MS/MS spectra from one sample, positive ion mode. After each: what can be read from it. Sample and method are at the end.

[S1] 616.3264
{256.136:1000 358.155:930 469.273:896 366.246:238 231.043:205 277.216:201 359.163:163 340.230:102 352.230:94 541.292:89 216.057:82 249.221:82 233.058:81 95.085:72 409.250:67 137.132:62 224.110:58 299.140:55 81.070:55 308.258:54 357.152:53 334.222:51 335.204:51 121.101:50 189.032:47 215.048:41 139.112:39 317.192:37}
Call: Small ions: 137.132 C10H17+, 95.085 C7H11+, 81.070 C6H9+. Retention 765 s.

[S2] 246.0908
{169.066:1000[C7H11N3S+•] 143.027:633[C5H7N2OS+] 115.032:420[C4H7N2S+] 184.090:417[C8H14N3S+] 118.086:282[C5H12NO2+] 202.101:134[C8H16N3OS+] 129.011:111[C4H5N2OS+] 114.024:110 125.016:96[C5H5N2S+] 138.025:86 101.016:85[C3H5N2S+] 100.075:71[C5H10NO+] 102.091:70[C5H12NO+] 98.005:47[C4H4NS+] 168.060:43 129.138:39 98.911:35}
Call: Tentatively C[N+](C)(C)C(C(=O)[O-])C(O)c1c[nH]c(=S)[nH]1 or a related isomer (C9H15N3O3S, [M+H]+). Likely class: Carboxylic acids and derivatives. Confidence 0.51. Retention 689 s.
Ranked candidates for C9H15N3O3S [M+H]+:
C[N+](C)(C)C(C(=O)[O-])C(O)c1c[nH]c(=S)[nH]1: 33%
other: 67%

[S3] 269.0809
{269.081:1000[precursor] 254.057:225[C15H10O4+•] 226.062:196[C14H10O3+•] 118.086:14}
Call: Ion C16H13O4+, likely [M+H]+ of C16H12O4; structure open. Confidence 0.81. Retention 687 s.
Ranked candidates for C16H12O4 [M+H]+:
Tectochrysin, COc1cc(O)c2c(=O)cc(-c3ccccc3)oc2c1: 14%
other: 86%

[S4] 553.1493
{535.138:1000[C32H23O8+] 267.064:179[C16H11O4+] 400.093:41 255.065:32 269.080:31 415.115:31 361.071:30 135.084:23 213.089:23}
Call: Best ion formula, uncertain: C32H25O9+. Confidence 0.73. Retention 760 s.

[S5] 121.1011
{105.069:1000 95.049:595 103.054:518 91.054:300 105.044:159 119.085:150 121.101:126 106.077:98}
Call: Ion formula C9H13+; adduct and structure open. Retention 756 s.

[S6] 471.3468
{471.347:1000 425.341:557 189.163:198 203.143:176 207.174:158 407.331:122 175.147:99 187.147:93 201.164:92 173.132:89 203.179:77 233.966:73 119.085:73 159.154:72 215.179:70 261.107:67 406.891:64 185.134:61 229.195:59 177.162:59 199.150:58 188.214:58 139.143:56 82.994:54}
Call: Ion C30H47O4+, likely [M+H]+ of C30H46O4; structure open. Retention 695 s.

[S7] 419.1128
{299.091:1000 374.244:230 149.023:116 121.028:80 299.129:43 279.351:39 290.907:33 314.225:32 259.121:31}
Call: Ranked ion formulas (unconfirmed): C24H19O7+, score 0.66. If right, neutral C24H18O7, [M+H]+. Assuming C24H19O7+: fragments: 299.091 C17H15O5+, 149.023 C8H5O3+, 121.028 C7H5O2+. Retention 749 s.

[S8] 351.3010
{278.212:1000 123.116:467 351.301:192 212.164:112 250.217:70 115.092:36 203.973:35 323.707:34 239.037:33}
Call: Ion C21H39N2O2+, likely [M+H]+ of C21H38N2O2; structure open. Retention 726 s.

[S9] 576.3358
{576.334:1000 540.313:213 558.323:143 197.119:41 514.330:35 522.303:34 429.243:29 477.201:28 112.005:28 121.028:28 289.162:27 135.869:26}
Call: Mass differences fit H2O to 558.323, 2 H2O to 540.313. Retention 705 s.

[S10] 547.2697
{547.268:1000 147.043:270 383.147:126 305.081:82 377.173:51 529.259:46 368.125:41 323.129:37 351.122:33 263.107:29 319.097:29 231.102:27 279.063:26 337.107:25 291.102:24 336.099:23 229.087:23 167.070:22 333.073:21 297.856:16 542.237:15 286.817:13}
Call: Small ions: 167.070 C9H11O3+. Retention 733 s.

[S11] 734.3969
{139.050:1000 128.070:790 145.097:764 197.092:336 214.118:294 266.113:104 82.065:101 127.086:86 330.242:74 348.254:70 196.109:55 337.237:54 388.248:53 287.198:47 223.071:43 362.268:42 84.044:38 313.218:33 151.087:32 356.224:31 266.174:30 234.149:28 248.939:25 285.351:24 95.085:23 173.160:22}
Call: Small ions: 145.097 C6H13N2O2+, 139.050 C6H7N2O2+, 128.070 C6H10NO2+, 127.086 C6H11N2O+, 82.065 C5H8N+. Retention 730 s.

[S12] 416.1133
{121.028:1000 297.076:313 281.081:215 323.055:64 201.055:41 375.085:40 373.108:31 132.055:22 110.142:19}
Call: No confident match or formula. Retention 736 s.

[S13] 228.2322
{228.232:1000[precursor] 88.075:196[C4H10NO+] 102.091:24[C5H12NO+] 189.077:20 104.886:19 199.049:19 135.000:17 104.878:16}
Call: Tentatively Tetradecanamide, CCCCCCCCCCCCCC(N)=O or a related isomer (C14H29NO, [M+H]+). Confidence 0.56. Retention 702 s.
Ranked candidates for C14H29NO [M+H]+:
Tetradecanamide, CCCCCCCCCCCCCC(N)=O: 56%
N-decylbutanamide, CCCCCCCCCCNC(=O)CCC: 4%
other: 40%

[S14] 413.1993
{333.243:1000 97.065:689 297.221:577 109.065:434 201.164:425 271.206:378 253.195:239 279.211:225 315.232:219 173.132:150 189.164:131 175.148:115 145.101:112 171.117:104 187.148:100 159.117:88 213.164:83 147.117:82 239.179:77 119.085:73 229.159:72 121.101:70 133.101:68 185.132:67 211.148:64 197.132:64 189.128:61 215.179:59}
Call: Ion C21H33O6S+, likely [M+H]+ of C21H32O6S; structure open. Retention 696 s.

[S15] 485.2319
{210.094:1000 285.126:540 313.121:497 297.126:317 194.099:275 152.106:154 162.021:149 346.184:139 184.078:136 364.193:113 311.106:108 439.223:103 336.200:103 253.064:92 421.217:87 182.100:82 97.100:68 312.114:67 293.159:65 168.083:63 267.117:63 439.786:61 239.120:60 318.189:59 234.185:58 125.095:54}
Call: Small ions: 152.106 C9H14NO+, 125.095 C8H13O+. Retention 744 s.

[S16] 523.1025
{403.081:1000[C23H15O7+] 269.080:69 398.114:32 121.027:32 383.093:27 177.886:24 119.146:24}
Call: Best ion formula, uncertain: C30H19O9+. Confidence 0.55. Retention 683 s.
Ranked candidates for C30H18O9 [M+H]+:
O=c1cc(-c2ccc(O)cc2)oc2c(-c3cc(-c4cc(=O)c5c(O)cc(O)cc5o4)ccc3O)c(O)ccc12: 6%
O=c1cc(-c2ccc(O)c(O)c2-c2c(O)cc(O)c3c(=O)cc(-c4ccc(O)cc4)oc23)oc2ccccc12: 4%
other: 90%

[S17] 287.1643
{175.075:1000[C11H11O2+] 121.028:122[C7H5O2+] 147.080:83[C10H11O+] 133.065:63[C9H9O+] 249.018:50 125.882:48 96.114:39}
Call: Ion C18H23O3+, likely [M+H]+ of C18H22O3; structure open. Confidence 0.74. Retention 731 s.

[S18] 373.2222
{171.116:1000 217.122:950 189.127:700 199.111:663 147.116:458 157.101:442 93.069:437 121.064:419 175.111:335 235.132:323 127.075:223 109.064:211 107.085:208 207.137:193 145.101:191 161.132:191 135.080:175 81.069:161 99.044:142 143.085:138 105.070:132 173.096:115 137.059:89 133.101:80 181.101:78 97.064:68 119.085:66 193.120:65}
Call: Ranked ion formulas (unconfirmed): C19H33O7+, score 0.72. If right, neutral C19H32O7, [M+H]+. Assuming C19H33O7+: fragment formulas: 207.137 C13H19O2+, 199.111 C14H15O+, 189.127 C13H17O+, 181.101 C14H13+, 175.111 C12H15O+, 173.096 C12H13O+, 171.116 C13H15+, 161.132 C12H17+, 157.101 C12H13+, 147.116 C11H15+, 145.101 C11H13+, 143.085 C11H11+, 137.059 C8H9O2+, 135.080 C9H11O+, 133.101 C10H13+, 127.075 C7H11O2+, 121.064 C8H9O+, 119.085 C9H11+, 109.064 C7H9O+, 107.085 C8H11+, 105.070 C8H9+, 99.044 C5H7O2+, 97.064 C6H9O+, 93.069 C7H9+, 81.069 C6H9+. Retention 679 s.

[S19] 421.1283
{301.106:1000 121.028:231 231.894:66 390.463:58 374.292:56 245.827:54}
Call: Ranked ion formulas (unconfirmed): C24H21O7+, score 0.58. If right, neutral C24H20O7, [M+H]+. Assuming C24H21O7+: peaks explained: 301.106 C17H17O5+, 121.028 C7H5O2+. Retention 737 s.

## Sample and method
Organism or sample type: Sorghum bicolor
Acquired on: Orbitrap Fusion
Method: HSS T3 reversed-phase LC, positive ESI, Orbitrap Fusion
Strain: accession PI56
Material: root
Project: Sorghum Root Metabolomics
